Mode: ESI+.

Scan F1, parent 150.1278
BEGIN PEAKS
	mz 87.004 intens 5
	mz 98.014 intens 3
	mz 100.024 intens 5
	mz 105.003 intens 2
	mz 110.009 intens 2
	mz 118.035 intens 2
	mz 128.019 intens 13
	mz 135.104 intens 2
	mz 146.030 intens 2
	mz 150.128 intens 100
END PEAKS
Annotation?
Tentative composition C10H16N+. This spectrum alone may not be enough to confirm it. RT 720 s.

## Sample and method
Instrument: Q Exactive
Method: LC-MS/MS, Q Exactive, DDA
Run type: blank
Dataset: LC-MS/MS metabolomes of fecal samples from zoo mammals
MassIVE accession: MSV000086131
